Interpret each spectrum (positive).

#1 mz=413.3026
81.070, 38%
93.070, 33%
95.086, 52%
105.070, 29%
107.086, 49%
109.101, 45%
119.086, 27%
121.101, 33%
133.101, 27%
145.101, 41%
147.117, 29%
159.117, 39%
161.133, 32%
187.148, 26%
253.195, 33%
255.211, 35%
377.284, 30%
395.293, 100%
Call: Low-mass fragments fit 161.133 C12H17+, 159.117 C12H15+, 147.117 C11H15+, 145.101 C11H13+, 133.101 C10H13+, 119.086 C9H11+, 109.101 C8H13+, 107.086 C8H11+, 105.070 C8H9+, 95.086 C7H11+, 93.070 C7H9+, 81.070 C6H9+. Elutes at 4.8 min.

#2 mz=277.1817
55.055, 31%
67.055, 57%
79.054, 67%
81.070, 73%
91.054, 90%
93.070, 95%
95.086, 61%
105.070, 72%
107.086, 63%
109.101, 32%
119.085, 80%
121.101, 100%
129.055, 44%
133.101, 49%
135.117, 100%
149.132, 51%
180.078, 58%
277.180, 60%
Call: Tentative composition C17H25O3+. Estimated probability 0.79. Elutes at 4.8 min.
Peaks: m/z 277.180 precursor; m/z 180.078 C10H12O3+•; m/z 149.132 C11H17+; m/z 133.101 C10H13+; m/z 129.055 C6H9O3+; m/z 119.085 C9H11+; m/z 109.101 C8H13+; m/z 107.086 C8H11+; m/z 105.070 C8H9+; m/z 95.086 C7H11+; m/z 93.070 C7H9+; m/z 91.054 C7H7+; m/z 81.070 C6H9+; m/z 79.054 C6H7+; m/z 67.055 C5H7+; m/z 55.055 C4H7+

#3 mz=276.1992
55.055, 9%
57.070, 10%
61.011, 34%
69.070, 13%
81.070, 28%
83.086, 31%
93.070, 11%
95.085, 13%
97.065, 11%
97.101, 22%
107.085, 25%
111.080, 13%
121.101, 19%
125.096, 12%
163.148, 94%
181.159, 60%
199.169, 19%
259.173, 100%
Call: Tentative formulas, best first: C14H30NO2S+ (score 0.89, explains 97%). Top candidate: [M+H]+ of C14H29NO2S. If C14H30NO2S+: main product ions: 259.173 C14H27O2S+, 199.169 C12H23O2+, 181.159 C12H21O+, 163.148 C12H19+, 125.096 C8H13O+, 111.080 C7H11O+, 107.085 C8H11+, 97.101 C7H13+, 97.065 C6H9O+, 95.085 C7H11+, 93.070 C7H9+, 83.086 C6H11+, 81.070 C6H9+, 69.070 C5H9+, 61.011 C2H5S+, 57.070 C4H9+, 55.055 C4H7+. Losses from the precursor: NH3 to 259.173. Elutes at 4.8 min.

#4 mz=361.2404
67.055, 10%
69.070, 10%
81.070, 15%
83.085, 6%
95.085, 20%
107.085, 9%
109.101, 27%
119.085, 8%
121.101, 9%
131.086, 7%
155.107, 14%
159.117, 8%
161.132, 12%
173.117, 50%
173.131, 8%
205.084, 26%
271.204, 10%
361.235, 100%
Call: Low-mass fragments fit 173.117 C9H17O3+, 161.132 C12H17+, 159.117 C12H15+, 155.107 C9H15O2+, 131.086 C10H11+, 119.085 C9H11+, 109.101 C8H13+, 107.085 C8H11+, 95.085 C7H11+, 83.085 C6H11+, 81.070 C6H9+, 69.070 C5H9+, 67.055 C5H7+. Elutes at 4.9 min.

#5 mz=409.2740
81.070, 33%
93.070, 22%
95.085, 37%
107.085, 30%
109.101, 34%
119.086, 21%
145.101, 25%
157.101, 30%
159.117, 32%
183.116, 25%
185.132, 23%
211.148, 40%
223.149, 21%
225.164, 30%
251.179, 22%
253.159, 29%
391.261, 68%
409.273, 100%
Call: Tentative composition C27H37O3+. Estimated probability 0.86. Elutes at 4.9 min.
Peaks: m/z 409.273 precursor; m/z 253.159 C18H21O+; m/z 251.179 C19H23+; m/z 225.164 C17H21+; m/z 223.149 C17H19+; m/z 211.148 C16H19+; m/z 185.132 C14H17+; m/z 183.116 C14H15+; m/z 159.117 C12H15+; m/z 157.101 C12H13+; m/z 145.101 C11H13+; m/z 119.086 C9H11+; m/z 109.101 C8H13+; m/z 107.085 C8H11+; m/z 95.085 C7H11+; m/z 93.070 C7H9+; m/z 81.070 C6H9+

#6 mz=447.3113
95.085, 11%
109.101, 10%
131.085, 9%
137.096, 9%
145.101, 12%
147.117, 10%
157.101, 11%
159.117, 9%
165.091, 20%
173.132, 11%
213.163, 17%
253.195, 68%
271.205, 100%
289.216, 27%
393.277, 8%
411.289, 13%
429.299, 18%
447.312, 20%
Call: Ion C27H43O5+, likely [M+H]+ of C27H42O5; structure open. Likely class: Steroids and steroid derivatives. Estimated probability 0.85. Elutes at 4.9 min.
Peaks: m/z 447.312 precursor; m/z 429.299 C27H41O4+; m/z 411.289 C27H39O3+; m/z 289.216 C19H29O2+; m/z 271.205 C19H27O+; m/z 253.195 C19H25+; m/z 213.163 C16H21+; m/z 173.132 C13H17+; m/z 165.091 C10H13O2+; m/z 159.117 C12H15+; m/z 157.101 C12H13+; m/z 147.117 C11H15+; m/z 145.101 C11H13+; m/z 137.096 C9H13O+; m/z 131.085 C10H11+; m/z 109.101 C8H13+; m/z 95.085 C7H11+

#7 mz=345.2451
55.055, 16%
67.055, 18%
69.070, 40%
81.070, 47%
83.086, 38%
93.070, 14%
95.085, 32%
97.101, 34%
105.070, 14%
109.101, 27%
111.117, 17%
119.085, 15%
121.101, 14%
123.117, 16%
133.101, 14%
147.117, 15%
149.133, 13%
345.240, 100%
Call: Tentative formulas, best first: C19H37O3S+ (score 0.32, explains 96%). Low-mass fragments fit 133.101 C10H13+, 123.117 C9H15+, 119.085 C9H11+, 111.117 C8H15+, 109.101 C8H13+, 105.070 C8H9+, 97.101 C7H13+, 95.085 C7H11+, 93.070 C7H9+, 83.086 C6H11+, 81.070 C6H9+, 69.070 C5H9+, 67.055 C5H7+, 55.055 C4H7+. Elutes at 4.9 min.

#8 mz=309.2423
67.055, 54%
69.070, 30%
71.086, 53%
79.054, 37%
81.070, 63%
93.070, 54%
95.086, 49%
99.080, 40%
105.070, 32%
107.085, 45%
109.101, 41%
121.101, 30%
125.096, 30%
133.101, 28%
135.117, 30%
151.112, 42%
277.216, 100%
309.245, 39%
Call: A weak lead: FA 18:3;O methyl ester, C19H32O3, [M+H]+. Estimated probability 0.63. Elutes at 5.0 min.
Peaks: m/z 309.245 precursor; m/z 277.216 C18H29O2+; m/z 151.112 C10H15O+; m/z 133.101 C10H13+; m/z 125.096 C8H13O+; m/z 109.101 C8H13+; m/z 107.085 C8H11+; m/z 105.070 C8H9+; m/z 99.080 C6H11O+; m/z 95.086 C7H11+; m/z 93.070 C7H9+; m/z 81.070 C6H9+; m/z 79.054 C6H7+; m/z 71.086 C5H11+; m/z 69.070 C5H9+; m/z 67.055 C5H7+

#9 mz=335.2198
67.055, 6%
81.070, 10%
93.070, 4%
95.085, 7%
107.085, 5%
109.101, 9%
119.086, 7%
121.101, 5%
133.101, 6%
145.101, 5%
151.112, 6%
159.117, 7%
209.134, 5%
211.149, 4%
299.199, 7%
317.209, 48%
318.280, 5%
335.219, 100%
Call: Tentative composition C18H32NaO4+. This scan alone may not settle the call. Estimated probability 0.74. Elutes at 5.0 min.
Peaks: m/z 335.219 precursor; m/z 317.209 C18H30NaO3+; m/z 159.117 C12H15+; m/z 151.112 C10H15O+; m/z 145.101 C11H13+; m/z 133.101 C10H13+; m/z 119.086 C9H11+; m/z 109.101 C8H13+; m/z 107.085 C8H11+; m/z 95.085 C7H11+; m/z 93.070 C7H9+; m/z 81.070 C6H9+; m/z 67.055 C5H7+

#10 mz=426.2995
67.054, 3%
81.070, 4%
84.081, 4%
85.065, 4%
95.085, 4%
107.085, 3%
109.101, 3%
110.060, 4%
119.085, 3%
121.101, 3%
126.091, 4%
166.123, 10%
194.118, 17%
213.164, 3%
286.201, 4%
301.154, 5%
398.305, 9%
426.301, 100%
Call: Tentative composition C27H40NO3+. This scan alone may not settle the call. Estimated probability 0.69. Elutes at 5.0 min.
Peaks: m/z 426.301 precursor; m/z 398.305 C26H40NO2+; m/z 213.164 C16H21+; m/z 194.118 C11H16NO2+; m/z 166.123 C10H16NO+; m/z 126.091 C7H12NO+; m/z 119.085 C9H11+; m/z 110.060 C6H8NO+; m/z 109.101 C8H13+; m/z 107.085 C8H11+; m/z 95.085 C7H11+; m/z 85.065 C5H9O+; m/z 84.081 C5H10N+; m/z 81.070 C6H9+; m/z 67.054 C5H7+
Ranked candidates for C27H39NO3 [M+H]+: CC1CN=C(C(=O)C(C)C2CCC3C4CC(=O)C5CC(=O)CCC5(C)C4CCC23C)C1 (15%); Jervine, CC1=C2C(=O)C3C(CC=C4CC(O)CCC43C)C2CCC12OC1CC(C)CNC1C2C (8%); something else (77%)

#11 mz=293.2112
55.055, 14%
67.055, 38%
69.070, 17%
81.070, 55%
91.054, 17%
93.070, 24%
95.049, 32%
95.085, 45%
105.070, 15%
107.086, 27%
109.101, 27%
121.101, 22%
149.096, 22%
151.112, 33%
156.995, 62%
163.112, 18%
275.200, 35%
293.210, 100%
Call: Composition C18H29O3+; not identified further. Likely class: Fatty Acyls. Estimated probability 1.00. Elutes at 5.0 min.
Peaks: m/z 293.210 precursor; m/z 275.200 C18H27O2+; m/z 163.112 C11H15O+; m/z 151.112 C10H15O+; m/z 149.096 C10H13O+; m/z 109.101 C8H13+; m/z 107.086 C8H11+; m/z 105.070 C8H9+; m/z 95.085 C7H11+; m/z 95.049 C6H7O+; m/z 93.070 C7H9+; m/z 91.054 C7H7+; m/z 81.070 C6H9+; m/z 69.070 C5H9+; m/z 67.055 C5H7+; m/z 55.055 C4H7+

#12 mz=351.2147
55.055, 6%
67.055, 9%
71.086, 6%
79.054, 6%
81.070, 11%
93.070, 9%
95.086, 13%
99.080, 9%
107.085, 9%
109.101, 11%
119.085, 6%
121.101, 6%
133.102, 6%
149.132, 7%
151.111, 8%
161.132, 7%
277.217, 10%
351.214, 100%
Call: Tentative composition C18H32NaO5+. Estimated probability 0.72. Elutes at 5.0 min.
Peaks: m/z 351.214 precursor; m/z 277.217 C18H29O2+; m/z 161.132 C12H17+; m/z 151.111 C10H15O+; m/z 149.132 C11H17+; m/z 133.102 C10H13+; m/z 119.085 C9H11+; m/z 109.101 C8H13+; m/z 107.085 C8H11+; m/z 99.080 C6H11O+; m/z 95.086 C7H11+; m/z 93.070 C7H9+; m/z 81.070 C6H9+; m/z 79.054 C6H7+; m/z 71.086 C5H11+; m/z 67.055 C5H7+; m/z 55.055 C4H7+

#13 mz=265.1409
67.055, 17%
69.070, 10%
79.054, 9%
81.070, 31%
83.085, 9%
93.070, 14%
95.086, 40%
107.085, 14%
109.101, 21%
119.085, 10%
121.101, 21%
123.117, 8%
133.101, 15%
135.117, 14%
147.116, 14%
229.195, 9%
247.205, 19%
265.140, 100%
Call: Tentative composition C13H22NaO4+. Estimated probability 0.65. Elutes at 5.0 min.
Peaks: m/z 265.140 precursor; m/z 147.116 C11H15+; m/z 133.101 C10H13+; m/z 123.117 C9H15+; m/z 119.085 C9H11+; m/z 109.101 C8H13+; m/z 107.085 C8H11+; m/z 95.086 C7H11+; m/z 93.070 C7H9+; m/z 83.085 C6H11+; m/z 81.070 C6H9+; m/z 79.054 C6H7+; m/z 69.070 C5H9+; m/z 67.055 C5H7+

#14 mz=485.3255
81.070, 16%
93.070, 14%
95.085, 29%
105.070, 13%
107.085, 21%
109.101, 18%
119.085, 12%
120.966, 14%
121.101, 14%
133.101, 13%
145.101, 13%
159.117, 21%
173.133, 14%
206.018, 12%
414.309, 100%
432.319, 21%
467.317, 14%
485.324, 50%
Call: Composition C30H45O5+; not identified further. This scan alone may not settle the call. Estimated probability 0.97. Elutes at 5.0 min.
Peaks: m/z 485.324 precursor; m/z 467.317 C30H43O4+; m/z 173.133 C13H17+; m/z 159.117 C12H15+; m/z 145.101 C11H13+; m/z 133.101 C10H13+; m/z 119.085 C9H11+; m/z 109.101 C8H13+; m/z 107.085 C8H11+; m/z 105.070 C8H9+; m/z 95.085 C7H11+; m/z 93.070 C7H9+; m/z 81.070 C6H9+

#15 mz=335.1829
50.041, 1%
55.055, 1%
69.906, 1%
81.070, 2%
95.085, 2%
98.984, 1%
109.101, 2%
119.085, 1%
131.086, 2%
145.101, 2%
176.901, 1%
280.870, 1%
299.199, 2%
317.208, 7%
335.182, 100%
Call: Tentative composition C17H28NaO5+. Another ion of the same compound would help confirm this. Elutes at 5.1 min.

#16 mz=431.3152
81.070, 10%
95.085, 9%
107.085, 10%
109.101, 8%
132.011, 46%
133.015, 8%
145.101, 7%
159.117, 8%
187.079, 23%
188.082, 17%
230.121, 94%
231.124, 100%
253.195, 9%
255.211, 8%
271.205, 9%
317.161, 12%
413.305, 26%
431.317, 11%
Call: Composition C27H43O4+; not identified further. This scan alone may not settle the call. Some main peaks are unassigned, so the spectrum may be mixed. Elutes at 5.1 min.

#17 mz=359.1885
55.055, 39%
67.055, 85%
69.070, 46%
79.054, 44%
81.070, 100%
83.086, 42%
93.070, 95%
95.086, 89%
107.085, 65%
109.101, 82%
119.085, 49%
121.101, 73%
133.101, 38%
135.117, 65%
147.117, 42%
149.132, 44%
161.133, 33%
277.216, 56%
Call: Tentative formulas, best first: C18H31O5S+ (score 0.53, explains 100%); C21H28ClN2O+ (score 0.44, explains 95%). If C18H31O5S+: fragments: 277.216 C18H29O2+, 161.133 C12H17+, 149.132 C11H17+, 147.117 C11H15+, 133.101 C10H13+, 119.085 C9H11+, 109.101 C8H13+, 107.085 C8H11+, 95.086 C7H11+, 93.070 C7H9+, 83.086 C6H11+, 81.070 C6H9+, 79.054 C6H7+, 69.070 C5H9+, 67.055 C5H7+, 55.055 C4H7+. Elutes at 5.1 min.

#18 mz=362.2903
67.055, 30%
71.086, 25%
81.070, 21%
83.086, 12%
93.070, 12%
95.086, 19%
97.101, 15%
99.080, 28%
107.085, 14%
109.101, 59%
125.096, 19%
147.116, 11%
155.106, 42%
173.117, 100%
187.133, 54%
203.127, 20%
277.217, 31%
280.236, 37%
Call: Ion C19H40NO5+, likely [M+NH4]+ of C19H36O5; structure open. Likely class: Fatty Acyls. Estimated probability 0.95. Elutes at 5.1 min.
Peaks: m/z 277.217 C18H29O2+; m/z 203.127 C10H19O4+; m/z 187.133 C10H19O3+; m/z 173.117 C9H17O3+; m/z 155.106 C9H15O2+; m/z 147.116 C11H15+; m/z 125.096 C8H13O+; m/z 109.101 C8H13+; m/z 107.085 C8H11+; m/z 99.080 C6H11O+; m/z 97.101 C7H13+; m/z 95.086 C7H11+; m/z 93.070 C7H9+; m/z 83.086 C6H11+; m/z 81.070 C6H9+; m/z 71.086 C5H11+; m/z 67.055 C5H7+

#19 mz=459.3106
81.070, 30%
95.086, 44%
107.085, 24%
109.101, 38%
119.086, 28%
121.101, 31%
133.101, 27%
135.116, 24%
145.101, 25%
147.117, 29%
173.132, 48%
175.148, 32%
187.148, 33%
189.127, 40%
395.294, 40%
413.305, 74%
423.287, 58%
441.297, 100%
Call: Composition C28H43O5+; not identified further. Estimated probability 0.97. Elutes at 5.2 min.
Peaks: m/z 413.305 C27H41O3+; m/z 395.294 C27H39O2+; m/z 189.127 C13H17O+; m/z 187.148 C14H19+; m/z 175.148 C13H19+; m/z 173.132 C13H17+; m/z 147.117 C11H15+; m/z 145.101 C11H13+; m/z 133.101 C10H13+; m/z 119.086 C9H11+; m/z 109.101 C8H13+; m/z 107.085 C8H11+; m/z 95.086 C7H11+; m/z 81.070 C6H9+

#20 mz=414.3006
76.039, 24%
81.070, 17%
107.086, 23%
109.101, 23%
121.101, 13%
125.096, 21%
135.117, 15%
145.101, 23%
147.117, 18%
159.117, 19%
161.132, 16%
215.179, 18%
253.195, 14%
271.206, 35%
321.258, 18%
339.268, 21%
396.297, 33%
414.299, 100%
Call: Likely glycodeoxycholic acid, CC(CCC(=O)NCC(=O)O)C1CCC2C3CCC4CC(O)CCC4(C)C3CC(O)C12C or a close isomer (C26H43NO5, [M+H-2H2O]+). Likely class: Steroids and steroid derivatives. Estimated probability 0.89. Elutes at 5.2 min.
Peaks: m/z 414.299 precursor; m/z 339.268 C24H35O+; m/z 321.258 C24H33+; m/z 271.206 C19H27O+; m/z 253.195 C19H25+; m/z 215.179 C16H23+; m/z 161.132 C12H17+; m/z 159.117 C12H15+; m/z 147.117 C11H15+; m/z 145.101 C11H13+; m/z 125.096 C8H13O+; m/z 109.101 C8H13+; m/z 107.086 C8H11+; m/z 81.070 C6H9+; m/z 76.039 C2H6NO2+
Ranked candidates: glycodeoxycholic acid, CC(CCC(=O)NCC(=O)O)C1CCC2C3CCC4CC(O)CCC4(C)C3CC(O)C12C as [M+H-2H2O]+ (48%); CC(CCC(=O)NCC(=O)O)C1CCC2C3CC=C4CC(O)CCC4(C)C3CCC12C as [M+H-H2O]+ (11%); Glycoursodeoxycholic acid, CC(CCC(=O)NCC(=O)O)C1CCC2C3C(O)CC4CC(O)CCC4(C)C3CCC12C as [M+H-2H2O]+ (9%); something else (32%)

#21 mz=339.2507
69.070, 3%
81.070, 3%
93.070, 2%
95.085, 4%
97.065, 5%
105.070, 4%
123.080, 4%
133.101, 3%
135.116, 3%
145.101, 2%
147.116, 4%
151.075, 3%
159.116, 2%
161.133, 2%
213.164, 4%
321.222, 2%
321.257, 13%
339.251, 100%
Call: Tentative composition C18H36NaO4+. The call may need more than this one scan. Estimated probability 0.51. Elutes at 5.2 min.
Peaks: m/z 339.251 precursor; m/z 161.133 C12H17+; m/z 159.116 C12H15+; m/z 147.116 C11H15+; m/z 145.101 C11H13+; m/z 133.101 C10H13+; m/z 123.080 C8H11O+; m/z 105.070 C8H9+; m/z 97.065 C6H9O+; m/z 95.085 C7H11+; m/z 93.070 C7H9+; m/z 81.070 C6H9+; m/z 69.070 C5H9+
Ranked candidates for C18H36O4 [M+Na]+: 9,10-Dihydroxystearic acid, CCCCCCCCC(O)C(O)CCCCCCCC(=O)O (10%); something else (90%)

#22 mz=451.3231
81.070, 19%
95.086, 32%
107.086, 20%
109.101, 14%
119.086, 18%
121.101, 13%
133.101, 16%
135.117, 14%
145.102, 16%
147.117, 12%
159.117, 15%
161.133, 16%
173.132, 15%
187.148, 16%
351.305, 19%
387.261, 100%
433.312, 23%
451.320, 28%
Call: Losses from the precursor: H2O to 433.312. Low-mass fragments fit 173.132 C13H17+, 161.133 C12H17+, 159.117 C12H15+, 147.117 C11H15+, 145.102 C11H13+, 133.101 C10H13+, 119.086 C9H11+, 109.101 C8H13+, 107.086 C8H11+, 95.086 C7H11+, 81.070 C6H9+. Elutes at 5.2 min.

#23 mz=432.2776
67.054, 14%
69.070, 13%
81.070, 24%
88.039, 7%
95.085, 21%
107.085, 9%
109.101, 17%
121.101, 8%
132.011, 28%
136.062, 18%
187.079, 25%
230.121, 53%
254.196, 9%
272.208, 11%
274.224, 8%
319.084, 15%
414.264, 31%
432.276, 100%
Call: Low-mass fragments fit 136.062 C5H6N5+, 109.101 C8H13+, 107.085 C8H11+, 95.085 C7H11+, 88.039 C3H6NO2+, 81.070 C6H9+, 69.070 C5H9+, 67.054 C5H7+. Often a marker: 136.062 (protonated adenine); isomers are possible. Elutes at 5.3 min.

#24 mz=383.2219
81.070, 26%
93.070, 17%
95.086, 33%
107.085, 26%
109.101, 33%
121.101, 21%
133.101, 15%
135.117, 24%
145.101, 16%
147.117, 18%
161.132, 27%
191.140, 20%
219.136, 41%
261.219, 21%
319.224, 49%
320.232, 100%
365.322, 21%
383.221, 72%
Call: Tentative composition C24H31O4+. Another ion of the same compound would help confirm this. Estimated probability 0.81. Elutes at 5.3 min.
Peaks: m/z 383.221 precursor; m/z 161.132 C12H17+; m/z 147.117 C11H15+; m/z 145.101 C11H13+; m/z 133.101 C10H13+; m/z 109.101 C8H13+; m/z 107.085 C8H11+; m/z 95.086 C7H11+; m/z 93.070 C7H9+; m/z 81.070 C6H9+

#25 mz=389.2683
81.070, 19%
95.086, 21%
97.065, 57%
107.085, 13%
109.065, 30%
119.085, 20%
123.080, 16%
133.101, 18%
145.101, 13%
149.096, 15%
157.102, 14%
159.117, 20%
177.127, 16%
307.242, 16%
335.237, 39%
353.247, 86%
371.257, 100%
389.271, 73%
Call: Likely 7alpha-hydroxy-3-oxochol-4-en-24-oate, CC(CCC(=O)O)C1CCC2C3C(O)CC4=CC(=O)CCC4(C)C3CCC12C or a close isomer (C24H36O4, [M+H]+). Likely class: Steroids and steroid derivatives. Estimated probability 0.80. Elutes at 5.3 min.
Peaks: m/z 389.271 precursor; m/z 371.257 C24H35O3+; m/z 353.247 C24H33O2+; m/z 335.237 C24H31O+; m/z 307.242 C23H31+; m/z 177.127 C12H17O+; m/z 159.117 C12H15+; m/z 157.102 C12H13+; m/z 149.096 C10H13O+; m/z 145.101 C11H13+; m/z 133.101 C10H13+; m/z 123.080 C8H11O+; m/z 119.085 C9H11+; m/z 109.065 C7H9O+; m/z 107.085 C8H11+; m/z 97.065 C6H9O+; m/z 95.086 C7H11+; m/z 81.070 C6H9+
Ranked candidates for C24H36O4 [M+H]+: 7alpha-hydroxy-3-oxochol-4-en-24-oate, CC(CCC(=O)O)C1CCC2C3C(O)CC4=CC(=O)CCC4(C)C3CCC12C (43%); 6beta-Hydroxy-3-oxochol-4-en-24-oic Acid, CC(CCC(=O)O)C1CCC2C3CC(O)C4=CC(=O)CCC4(C)C3CCC12C (5%); CC(CCC(=O)O)C1CCC2C3CCC4=CC(=O)CCC4(C)C3(O)CCC12C (4%); something else (48%)

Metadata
Source given for the study: environmental samples
MS platform: Q Exactive
Preparation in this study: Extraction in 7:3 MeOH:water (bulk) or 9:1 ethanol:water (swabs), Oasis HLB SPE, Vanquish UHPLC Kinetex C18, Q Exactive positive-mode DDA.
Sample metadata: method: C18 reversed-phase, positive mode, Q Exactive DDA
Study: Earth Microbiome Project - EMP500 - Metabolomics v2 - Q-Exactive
Tags: Earth Microbiome Project, Sequencing, Soil, Sediment, Animal, Water
